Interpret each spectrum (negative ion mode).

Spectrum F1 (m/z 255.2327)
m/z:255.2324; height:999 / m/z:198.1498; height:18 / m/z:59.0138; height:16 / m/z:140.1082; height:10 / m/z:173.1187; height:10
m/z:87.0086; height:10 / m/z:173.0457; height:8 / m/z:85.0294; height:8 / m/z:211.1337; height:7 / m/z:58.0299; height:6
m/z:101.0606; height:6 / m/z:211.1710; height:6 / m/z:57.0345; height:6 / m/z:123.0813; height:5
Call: Ion C16H31O2-, likely [M-H]- of C16H32O2; structure open. RT = 49 s Energy setting: 30.

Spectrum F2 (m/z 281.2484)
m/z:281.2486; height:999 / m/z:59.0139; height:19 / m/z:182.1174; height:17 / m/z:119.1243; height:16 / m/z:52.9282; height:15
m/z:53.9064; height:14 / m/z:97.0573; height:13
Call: Best ion formula, uncertain: C18H33O2-. RT = 49 s Energy setting: 30.

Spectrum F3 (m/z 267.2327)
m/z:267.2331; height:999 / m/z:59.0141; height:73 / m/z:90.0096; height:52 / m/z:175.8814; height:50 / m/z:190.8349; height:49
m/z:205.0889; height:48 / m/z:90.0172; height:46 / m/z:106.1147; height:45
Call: Best ion formula, uncertain: C17H31O2-. A better scan would help confirm this. The spectrum may be mixed. RT = 49 s Energy setting: 30.

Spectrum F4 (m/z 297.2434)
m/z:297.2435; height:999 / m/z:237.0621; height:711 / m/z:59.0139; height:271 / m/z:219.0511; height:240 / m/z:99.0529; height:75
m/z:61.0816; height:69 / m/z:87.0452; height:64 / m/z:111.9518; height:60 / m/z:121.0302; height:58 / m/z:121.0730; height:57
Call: Best ion formula, uncertain: C18H33O3-. A better scan would help confirm this. The spectrum may be mixed. RT = 49 s Energy setting: 30.

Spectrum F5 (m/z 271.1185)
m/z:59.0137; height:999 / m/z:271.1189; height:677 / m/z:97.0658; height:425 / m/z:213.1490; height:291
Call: Ion C13H19O6-, likely [M-H]- of C13H20O6; structure open. The spectrum may be mixed. RT = 49 s Energy setting: 30.
Peaks:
59.0137 = C2H3O2-
97.0658 = C6H9O- (C7H10O5 lost)
271.1189 = C13H19O6- precursor

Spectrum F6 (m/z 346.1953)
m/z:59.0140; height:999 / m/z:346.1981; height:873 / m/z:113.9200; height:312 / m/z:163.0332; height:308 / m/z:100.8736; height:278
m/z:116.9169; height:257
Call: Best ion formula, uncertain: C17H29O7-. The selected precursor is its M+1 isotope peak. RT = 50 s Energy setting: 30.

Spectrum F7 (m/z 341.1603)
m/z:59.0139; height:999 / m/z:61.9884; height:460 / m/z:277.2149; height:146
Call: Best ion formula, uncertain: C17H25O7-. The spectrum may be mixed. RT = 50 s Energy setting: 30.
Peaks:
59.0139 = C2H3O2-

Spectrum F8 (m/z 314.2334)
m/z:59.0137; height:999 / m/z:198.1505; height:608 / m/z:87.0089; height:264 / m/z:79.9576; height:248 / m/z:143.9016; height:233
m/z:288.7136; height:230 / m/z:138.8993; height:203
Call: Best ion formula, uncertain: C17H32NO4-. A better scan would help confirm this. RT = 50 s Energy setting: 30.
Peaks:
59.0137 = C2H3O2-
87.0089 = C3H3O3-
198.1505 = C11H20NO2- (C6H12O2 lost)

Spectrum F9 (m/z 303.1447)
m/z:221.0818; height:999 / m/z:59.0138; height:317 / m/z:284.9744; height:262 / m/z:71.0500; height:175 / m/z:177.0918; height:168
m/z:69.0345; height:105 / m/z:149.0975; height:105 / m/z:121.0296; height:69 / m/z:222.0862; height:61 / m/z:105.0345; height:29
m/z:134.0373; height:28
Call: Best ion formula, uncertain: C14H23O7-. A better scan would help confirm this. The spectrum may be mixed. RT = 50 s Energy setting: 30.
Peaks:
59.0138 = C2H3O2-
69.0345 = C4H5O-
71.0500 = C4H7O-
121.0296 = C7H5O2- (C7H18O5 lost)
149.0975 = C10H13O- (C4H10O6 lost)
177.0918 = C11H13O2- (C3H10O5 lost)
221.0818 = C12H13O4- (C2H10O3 lost)

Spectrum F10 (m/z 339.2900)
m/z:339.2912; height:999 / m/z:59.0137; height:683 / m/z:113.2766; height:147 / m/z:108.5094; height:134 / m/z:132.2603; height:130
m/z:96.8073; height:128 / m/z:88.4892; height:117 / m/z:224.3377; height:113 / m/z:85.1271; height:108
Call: Best ion formula, uncertain: C21H39O3-. A better scan would help confirm this. The spectrum may be mixed. RT = 50 s Energy setting: 30.

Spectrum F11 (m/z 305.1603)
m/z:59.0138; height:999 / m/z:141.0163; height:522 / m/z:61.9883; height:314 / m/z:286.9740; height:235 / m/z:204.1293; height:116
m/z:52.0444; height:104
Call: Composition C14H25O7-; not identified further. A better scan would help confirm this. Much of the strong signal is not assigned to this ion. The spectrum may be mixed. RT = 50 s Energy setting: 30.

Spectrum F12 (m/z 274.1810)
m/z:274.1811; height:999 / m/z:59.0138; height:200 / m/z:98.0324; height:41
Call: Best ion formula, uncertain: C17H24NO2-. A better scan would help confirm this. RT = 51 s Energy setting: 30.
Peaks:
59.0138 = C2H3O2-
274.1811 = C17H24NO2- precursor

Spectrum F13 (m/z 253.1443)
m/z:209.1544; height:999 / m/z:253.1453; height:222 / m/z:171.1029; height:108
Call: Ion C14H21O4-, likely [M-H]- of C14H22O4; structure open. RT = 51 s Energy setting: 30.
Peaks:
171.1029 = C9H15O3- (C5H6O lost)
209.1544 = C13H21O2- (CO2 lost)
253.1453 = C14H21O4- precursor

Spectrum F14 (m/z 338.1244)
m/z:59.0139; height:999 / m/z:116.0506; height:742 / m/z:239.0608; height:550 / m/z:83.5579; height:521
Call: Composition C16H20NO7-; not identified further. A better scan would help confirm this. RT = 51 s Energy setting: 30.
Peaks:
59.0139 = C2H3O2-
116.0506 = C8H6N-

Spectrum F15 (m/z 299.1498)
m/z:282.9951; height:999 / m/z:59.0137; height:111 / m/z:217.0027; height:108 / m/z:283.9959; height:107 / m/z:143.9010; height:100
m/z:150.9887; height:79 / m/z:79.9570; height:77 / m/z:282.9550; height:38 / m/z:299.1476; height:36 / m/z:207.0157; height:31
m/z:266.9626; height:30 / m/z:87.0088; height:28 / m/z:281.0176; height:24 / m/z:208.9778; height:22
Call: Best ion formula, uncertain: C15H23O6-. Another ion of the same compound would help confirm this. The spectrum may be mixed. RT = 51 s Energy setting: 30.

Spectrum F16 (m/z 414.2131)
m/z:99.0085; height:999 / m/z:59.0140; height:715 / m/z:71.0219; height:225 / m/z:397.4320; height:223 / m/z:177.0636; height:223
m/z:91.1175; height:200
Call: Ranked ion formulas (unconfirmed): C20H32NO8- (score 0.56, explains 50%). If C20H32NO8-: fragment formulas: 99.0085 C4H3O3-, 59.0140 C2H3O2-. RT = 51 s Energy setting: 30.

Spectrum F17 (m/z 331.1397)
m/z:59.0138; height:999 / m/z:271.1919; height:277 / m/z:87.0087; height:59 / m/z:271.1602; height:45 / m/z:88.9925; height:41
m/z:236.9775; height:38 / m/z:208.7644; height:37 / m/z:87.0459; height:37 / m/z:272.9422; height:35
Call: Best ion formula, uncertain: C15H23O8-. The spectrum may be mixed. RT = 51 s Energy setting: 30.
Peaks:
59.0138 = C2H3O2-
87.0087 = C3H3O3-

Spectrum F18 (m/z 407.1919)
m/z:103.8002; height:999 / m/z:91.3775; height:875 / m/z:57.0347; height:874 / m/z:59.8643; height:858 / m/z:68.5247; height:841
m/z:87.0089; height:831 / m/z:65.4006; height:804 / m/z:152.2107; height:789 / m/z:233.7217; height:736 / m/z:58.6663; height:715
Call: Best ion formula, uncertain: C18H31O10-. A better scan would help confirm this. Much of the strong signal is not assigned to this ion. RT = 52 s Energy setting: 30.

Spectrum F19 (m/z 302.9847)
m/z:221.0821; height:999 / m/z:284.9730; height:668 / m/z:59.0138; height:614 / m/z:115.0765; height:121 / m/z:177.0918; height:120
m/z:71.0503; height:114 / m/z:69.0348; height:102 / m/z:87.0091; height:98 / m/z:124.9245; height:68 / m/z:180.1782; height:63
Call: Unassigned. The spectrum may be mixed. RT = 52 s Energy setting: 30.

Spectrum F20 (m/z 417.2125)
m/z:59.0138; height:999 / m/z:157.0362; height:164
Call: Composition C20H33O9-; not identified further. A better scan would help confirm this. The spectrum may be mixed. RT = 52 s Energy setting: 30.
Peaks:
59.0138 = C2H3O2-
157.0362 = C3H9O7-

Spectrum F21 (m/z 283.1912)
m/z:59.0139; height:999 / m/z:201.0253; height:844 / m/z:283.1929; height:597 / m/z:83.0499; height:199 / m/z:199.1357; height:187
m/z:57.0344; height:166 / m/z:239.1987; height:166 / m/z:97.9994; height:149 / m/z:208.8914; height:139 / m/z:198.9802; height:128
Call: Composition C16H27O4-; not identified further. A better scan would help confirm this. The spectrum may be mixed. RT = 52 s Energy setting: 30.

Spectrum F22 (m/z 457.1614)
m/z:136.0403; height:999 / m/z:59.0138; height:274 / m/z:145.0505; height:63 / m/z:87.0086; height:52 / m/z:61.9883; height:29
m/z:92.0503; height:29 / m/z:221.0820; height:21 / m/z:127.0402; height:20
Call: Ranked ion formulas (unconfirmed): C23H25N2O8- (score 0.85, explains 88%). The first would be C23H26N2O8 as [M-H]-. If C23H25N2O8-: fragments: 145.0505 C6H9O4-, 136.0403 C7H6NO2-, 87.0086 C3H3O3-, 59.0138 C2H3O2-. RT = 52 s Energy setting: 30.

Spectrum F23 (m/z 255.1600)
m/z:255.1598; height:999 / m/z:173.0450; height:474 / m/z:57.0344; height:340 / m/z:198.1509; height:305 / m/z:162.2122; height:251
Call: Best ion formula, uncertain: C14H23O4-. The spectrum may be mixed. RT = 52 s Energy setting: 30.

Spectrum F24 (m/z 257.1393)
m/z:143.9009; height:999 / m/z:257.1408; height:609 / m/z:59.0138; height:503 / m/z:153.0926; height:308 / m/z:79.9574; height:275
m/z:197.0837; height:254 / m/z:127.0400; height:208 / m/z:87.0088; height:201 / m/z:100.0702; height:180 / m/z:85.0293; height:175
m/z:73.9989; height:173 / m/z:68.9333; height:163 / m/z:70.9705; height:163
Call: Best ion formula, uncertain: C13H21O5-. A better scan would help confirm this. The spectrum may be mixed. RT = 52 s Energy setting: 30.

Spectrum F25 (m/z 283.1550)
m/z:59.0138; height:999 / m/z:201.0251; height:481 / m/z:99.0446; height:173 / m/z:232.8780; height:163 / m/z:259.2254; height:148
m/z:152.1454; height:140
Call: Best ion formula, uncertain: C15H23O5-. A better scan would help confirm this. The spectrum may be mixed. RT = 53 s Energy setting: 30.
Peaks:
59.0138 = C2H3O2-
99.0446 = C5H7O2- (C10H16O3 lost)

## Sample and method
Organism: Caenorhabditis elegans
Instrument: Thermo Orbitrap ID-X Tribrid
Time: day 1 adult
Genotype: osm-8(dr170) mutant
Medium: NGM plates with OP50, 51 mM NaCl
Material: whole worms (day 1 adults)
Method: negative mode lipidomics, C18
Sample metadata: sample source: C.Elegans tissue
Dataset: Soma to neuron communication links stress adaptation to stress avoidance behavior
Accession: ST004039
